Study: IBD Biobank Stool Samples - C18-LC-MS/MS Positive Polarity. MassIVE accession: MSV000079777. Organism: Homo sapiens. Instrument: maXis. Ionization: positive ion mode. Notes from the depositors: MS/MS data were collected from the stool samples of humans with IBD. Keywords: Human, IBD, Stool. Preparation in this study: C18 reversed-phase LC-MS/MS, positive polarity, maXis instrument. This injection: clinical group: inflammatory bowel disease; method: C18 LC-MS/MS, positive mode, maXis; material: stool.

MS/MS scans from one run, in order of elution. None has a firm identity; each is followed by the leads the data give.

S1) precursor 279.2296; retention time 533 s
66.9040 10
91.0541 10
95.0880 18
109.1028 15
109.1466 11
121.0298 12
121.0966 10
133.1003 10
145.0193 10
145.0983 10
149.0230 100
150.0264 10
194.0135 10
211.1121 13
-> Best ion formula, uncertain: C18H31O2+. This scan alone may not settle the call. Much of the strong signal is not assigned to this ion.

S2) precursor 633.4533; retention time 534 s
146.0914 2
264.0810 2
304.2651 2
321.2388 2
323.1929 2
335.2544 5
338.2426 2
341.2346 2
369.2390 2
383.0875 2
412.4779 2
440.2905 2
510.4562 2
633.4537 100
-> Best ion formula, uncertain: C32H66NaO10+. This ion alone may not settle the call.

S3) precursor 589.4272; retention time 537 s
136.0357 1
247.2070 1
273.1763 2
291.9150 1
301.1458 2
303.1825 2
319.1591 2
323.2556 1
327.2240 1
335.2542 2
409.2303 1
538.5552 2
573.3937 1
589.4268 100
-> Best ion formula, uncertain: C30H62NaO9+. This ion alone may not settle the call.

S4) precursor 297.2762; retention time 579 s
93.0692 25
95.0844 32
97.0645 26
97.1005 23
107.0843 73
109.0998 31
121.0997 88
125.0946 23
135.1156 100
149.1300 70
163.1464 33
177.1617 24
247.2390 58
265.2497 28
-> Tentatively the lipid FA 18:1 methyl ester (C19H36O2, [M+H]+). (p = 0.57).
Fragment ions: 93.0692 C7H9+; 95.0844 C7H11+; 97.0645 C6H9O+; 97.1005 C7H13+; 107.0843 C8H11+ loss of C11H26O2; 109.0998 C8H13+ loss of C11H24O2; 121.0997 C9H13+ loss of C10H24O2; 125.0946 C8H13O+ loss of C11H24O; 135.1156 C10H15+ loss of C9H22O2; 163.1464 C12H19+ loss of C7H18O2; 247.2390 C18H31+ loss of CH6O2; 265.2497 C18H33O+ loss of CH4O

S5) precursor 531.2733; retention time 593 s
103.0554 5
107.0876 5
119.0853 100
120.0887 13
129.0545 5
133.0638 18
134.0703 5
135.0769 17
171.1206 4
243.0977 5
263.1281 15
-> Fragments with one fitting formula: 129.0545 C6H9O3+, 119.0853 C9H11+.

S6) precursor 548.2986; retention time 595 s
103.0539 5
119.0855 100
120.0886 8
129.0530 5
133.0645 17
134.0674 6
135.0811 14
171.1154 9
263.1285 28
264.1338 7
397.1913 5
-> Fragments with one fitting formula: 119.0855 C9H11+.

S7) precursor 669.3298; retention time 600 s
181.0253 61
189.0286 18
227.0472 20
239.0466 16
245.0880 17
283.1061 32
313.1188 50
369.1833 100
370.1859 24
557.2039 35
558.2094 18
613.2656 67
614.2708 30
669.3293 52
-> Losses from the precursor: C4H8 to 613.2656. Formula candidates: C41H46N2NaO5+ 0.18.

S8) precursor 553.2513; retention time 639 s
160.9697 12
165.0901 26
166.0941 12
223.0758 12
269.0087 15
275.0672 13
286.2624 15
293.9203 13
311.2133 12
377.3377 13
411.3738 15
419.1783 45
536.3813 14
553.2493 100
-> Unassigned.

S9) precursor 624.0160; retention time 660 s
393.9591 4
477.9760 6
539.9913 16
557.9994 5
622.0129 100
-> Likely inorganic or metal-containing ion. (p = 0.80)

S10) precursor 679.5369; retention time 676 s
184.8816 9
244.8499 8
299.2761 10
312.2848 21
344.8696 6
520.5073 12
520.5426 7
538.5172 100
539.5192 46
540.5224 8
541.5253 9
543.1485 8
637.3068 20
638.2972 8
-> Best ion formula, uncertain: C36H76N2O7P+. (p = 0.56).
Fragment ions: 520.5073 C34H66NO2+ loss of C2H10NO5P; 520.5426 C35H70NO+ loss of CH6NO6P; 538.5172 C34H68NO3+ loss of C2H8NO4P

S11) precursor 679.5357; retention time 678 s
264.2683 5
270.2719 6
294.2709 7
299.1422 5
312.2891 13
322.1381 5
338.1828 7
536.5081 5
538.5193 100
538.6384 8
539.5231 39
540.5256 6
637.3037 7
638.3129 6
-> Best ion formula, uncertain: C36H76N2O7P+. (p = 0.55).
Fragment ions: 264.2683 C18H34N+; 312.2891 C19H38NO2+; 322.1381 C13H25NO6P+; 538.5193 C34H68NO3+ loss of C2H8NO4P

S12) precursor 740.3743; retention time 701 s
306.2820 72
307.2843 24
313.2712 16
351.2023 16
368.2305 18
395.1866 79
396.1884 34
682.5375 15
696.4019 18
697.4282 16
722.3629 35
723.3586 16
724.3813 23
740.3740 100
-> Losses from the precursor: H2O to 722.3629.

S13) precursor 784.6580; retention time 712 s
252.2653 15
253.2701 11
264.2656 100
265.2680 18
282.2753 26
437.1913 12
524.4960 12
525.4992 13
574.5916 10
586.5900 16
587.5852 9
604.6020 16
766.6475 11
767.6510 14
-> Losses from the precursor: H2O to 766.6475.

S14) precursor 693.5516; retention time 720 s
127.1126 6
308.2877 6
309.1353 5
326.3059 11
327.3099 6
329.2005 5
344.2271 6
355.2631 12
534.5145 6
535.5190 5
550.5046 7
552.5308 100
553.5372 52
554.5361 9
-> Best ion formula, uncertain: C37H78N2O7P+. (p = 0.56).
Fragment ions: 326.3059 C20H40NO2+; 355.2631 C24H35O2+; 535.5190 C34H67N2O2+ loss of C3H11O5P; 552.5308 C35H70NO3+ loss of C2H8NO4P

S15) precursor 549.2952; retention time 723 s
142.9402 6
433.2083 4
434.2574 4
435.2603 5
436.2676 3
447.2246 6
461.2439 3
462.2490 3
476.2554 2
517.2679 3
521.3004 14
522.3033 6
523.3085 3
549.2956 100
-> Losses from the precursor: CO to 521.3004, CH4O to 517.2679.

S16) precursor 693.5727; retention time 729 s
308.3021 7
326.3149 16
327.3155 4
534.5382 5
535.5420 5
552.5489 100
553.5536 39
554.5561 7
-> Likely inorganic or metal-containing ion. (p = 0.80)

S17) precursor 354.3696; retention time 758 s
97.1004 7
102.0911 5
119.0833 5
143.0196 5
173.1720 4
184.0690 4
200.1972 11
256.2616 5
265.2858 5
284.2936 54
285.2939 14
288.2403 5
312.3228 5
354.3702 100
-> Best ion formula, uncertain: C23H48NO+. This scan alone may not settle the call. (p = 0.74).
Fragment ions: 97.1004 C7H13+; 102.0911 C5H12NO+; 256.2616 C16H34NO+ loss of C7H14; 265.2858 C19H37+ loss of C4H11NO; 284.2936 C18H38NO+ loss of C5H10; 312.3228 C20H42NO+ loss of C3H6; 354.3702 precursor

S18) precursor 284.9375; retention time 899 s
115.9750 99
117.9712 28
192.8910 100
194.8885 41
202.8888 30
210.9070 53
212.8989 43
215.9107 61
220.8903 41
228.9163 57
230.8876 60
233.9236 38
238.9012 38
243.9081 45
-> Likely inorganic or metal-containing ion. This scan alone may not settle the call. (p = 0.71)

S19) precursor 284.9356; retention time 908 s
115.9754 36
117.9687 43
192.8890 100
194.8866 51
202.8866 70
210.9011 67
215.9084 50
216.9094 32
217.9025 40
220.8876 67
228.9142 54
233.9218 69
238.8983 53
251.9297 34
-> Likely inorganic or metal-containing ion. (p = 0.80)

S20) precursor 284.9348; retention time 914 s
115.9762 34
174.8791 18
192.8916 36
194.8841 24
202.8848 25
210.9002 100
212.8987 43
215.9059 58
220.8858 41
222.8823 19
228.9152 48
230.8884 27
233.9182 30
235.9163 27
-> Likely inorganic or metal-containing ion. This scan alone may not settle the call. (p = 0.76)

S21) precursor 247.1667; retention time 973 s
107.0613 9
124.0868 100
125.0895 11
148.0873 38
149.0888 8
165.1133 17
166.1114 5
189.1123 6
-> Best ion formula, uncertain: C12H19N6+. (p = 0.74).
Fragment ions: 124.0868 C6H10N3+ loss of C6H9N3; 148.0873 C8H10N3+ loss of C4H9N3; 165.1133 C8H13N4+ loss of C4H6N2; 189.1123 C10H13N4+ loss of C2H6N2

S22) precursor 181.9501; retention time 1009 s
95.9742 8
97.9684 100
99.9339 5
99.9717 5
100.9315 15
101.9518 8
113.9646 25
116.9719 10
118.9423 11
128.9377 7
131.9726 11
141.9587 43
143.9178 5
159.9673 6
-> Likely inorganic or metal-containing ion. (p = 0.80)
